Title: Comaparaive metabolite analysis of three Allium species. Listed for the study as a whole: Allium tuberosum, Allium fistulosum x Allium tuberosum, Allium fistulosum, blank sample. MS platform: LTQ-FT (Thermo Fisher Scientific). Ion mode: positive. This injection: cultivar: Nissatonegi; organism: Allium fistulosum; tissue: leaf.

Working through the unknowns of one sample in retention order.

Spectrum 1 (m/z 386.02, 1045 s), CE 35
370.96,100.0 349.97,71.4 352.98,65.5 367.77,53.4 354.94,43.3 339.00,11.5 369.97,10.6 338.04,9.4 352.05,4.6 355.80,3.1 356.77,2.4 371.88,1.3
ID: Reads as inorganic or metal-containing ion. Confidence 0.80.

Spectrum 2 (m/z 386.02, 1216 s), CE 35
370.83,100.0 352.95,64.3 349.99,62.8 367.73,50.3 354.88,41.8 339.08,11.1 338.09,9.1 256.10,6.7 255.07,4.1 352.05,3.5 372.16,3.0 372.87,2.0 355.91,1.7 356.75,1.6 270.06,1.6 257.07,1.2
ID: Reads as inorganic or metal-containing ion. A better scan would help confirm this. Confidence 0.78.

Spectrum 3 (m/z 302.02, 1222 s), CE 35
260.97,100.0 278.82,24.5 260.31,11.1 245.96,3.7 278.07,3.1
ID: Reads as inorganic or metal-containing ion. Confidence 0.65.

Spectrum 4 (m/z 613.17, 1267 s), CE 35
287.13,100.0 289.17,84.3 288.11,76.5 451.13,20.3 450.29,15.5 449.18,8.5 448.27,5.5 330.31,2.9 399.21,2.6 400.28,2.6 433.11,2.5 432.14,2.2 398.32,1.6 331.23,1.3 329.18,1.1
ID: Best ion formula, uncertain: C27H31O16+. The selected precursor is its M+2 isotope peak.

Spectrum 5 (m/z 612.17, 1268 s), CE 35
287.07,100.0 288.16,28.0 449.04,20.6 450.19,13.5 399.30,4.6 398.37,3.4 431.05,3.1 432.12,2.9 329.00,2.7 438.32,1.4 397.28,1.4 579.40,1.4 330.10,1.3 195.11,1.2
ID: Best ion formula, uncertain: C27H31O16+. The selected precursor is its M+1 isotope peak. Confidence 0.78.

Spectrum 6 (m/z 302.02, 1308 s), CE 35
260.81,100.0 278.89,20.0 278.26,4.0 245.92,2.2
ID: Reads as inorganic or metal-containing ion. Confidence 0.65.

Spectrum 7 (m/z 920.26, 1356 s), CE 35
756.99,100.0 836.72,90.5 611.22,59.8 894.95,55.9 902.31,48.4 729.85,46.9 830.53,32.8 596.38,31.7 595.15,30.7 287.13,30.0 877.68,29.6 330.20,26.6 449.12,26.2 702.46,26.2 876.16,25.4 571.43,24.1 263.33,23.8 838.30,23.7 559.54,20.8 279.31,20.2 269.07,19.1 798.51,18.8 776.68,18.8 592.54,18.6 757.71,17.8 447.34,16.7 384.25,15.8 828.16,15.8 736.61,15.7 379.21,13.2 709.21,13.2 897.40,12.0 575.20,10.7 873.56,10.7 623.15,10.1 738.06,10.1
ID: Best ion formula, uncertain: C42H47O23+. The selected precursor is its M+1 isotope peak.

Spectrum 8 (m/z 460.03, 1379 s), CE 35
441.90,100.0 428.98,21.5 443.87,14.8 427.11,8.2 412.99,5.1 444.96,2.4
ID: Reads as inorganic or metal-containing ion. Confidence 0.65.

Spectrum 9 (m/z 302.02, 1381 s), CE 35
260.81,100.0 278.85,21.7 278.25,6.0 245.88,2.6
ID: Reads as inorganic or metal-containing ion. Confidence 0.65.

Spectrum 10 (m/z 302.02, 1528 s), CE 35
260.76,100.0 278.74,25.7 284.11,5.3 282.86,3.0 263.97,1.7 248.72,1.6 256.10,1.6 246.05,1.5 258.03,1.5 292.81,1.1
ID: Reads as inorganic or metal-containing ion. Confidence 0.65.

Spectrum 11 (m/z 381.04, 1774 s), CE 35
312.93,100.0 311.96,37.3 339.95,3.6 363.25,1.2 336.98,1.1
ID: Reads as inorganic or metal-containing ion. Confidence 0.65.

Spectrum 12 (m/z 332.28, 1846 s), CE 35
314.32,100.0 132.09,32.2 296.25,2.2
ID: Best ion formula, uncertain: C18H38NO4+. A better scan would help confirm this.

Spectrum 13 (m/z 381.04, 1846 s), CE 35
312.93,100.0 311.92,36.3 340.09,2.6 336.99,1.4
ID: Reads as inorganic or metal-containing ion. Confidence 0.65.

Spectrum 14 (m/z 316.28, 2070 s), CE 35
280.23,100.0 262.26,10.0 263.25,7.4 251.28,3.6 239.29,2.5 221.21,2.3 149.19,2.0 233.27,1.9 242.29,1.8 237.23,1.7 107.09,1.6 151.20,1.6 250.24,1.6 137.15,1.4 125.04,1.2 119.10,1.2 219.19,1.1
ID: Best ion formula, uncertain: C18H38NO3+. A better scan would help confirm this.

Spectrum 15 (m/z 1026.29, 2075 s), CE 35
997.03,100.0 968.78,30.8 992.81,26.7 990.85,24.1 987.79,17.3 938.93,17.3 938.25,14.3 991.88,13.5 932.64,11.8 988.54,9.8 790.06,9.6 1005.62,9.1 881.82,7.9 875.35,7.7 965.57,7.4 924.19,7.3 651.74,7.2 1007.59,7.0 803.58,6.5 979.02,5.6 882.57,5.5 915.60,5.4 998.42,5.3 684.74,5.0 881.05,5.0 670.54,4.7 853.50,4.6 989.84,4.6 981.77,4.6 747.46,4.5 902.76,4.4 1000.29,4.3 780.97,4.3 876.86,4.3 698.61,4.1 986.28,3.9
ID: Reads as multiply charged ion. This ion alone may not settle the call. Confidence 0.90. The spectrum may be mixed.

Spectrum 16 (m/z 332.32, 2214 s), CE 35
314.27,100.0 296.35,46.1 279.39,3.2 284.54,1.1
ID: Best ion formula, uncertain: C19H42NO3+. A better scan would help confirm this.
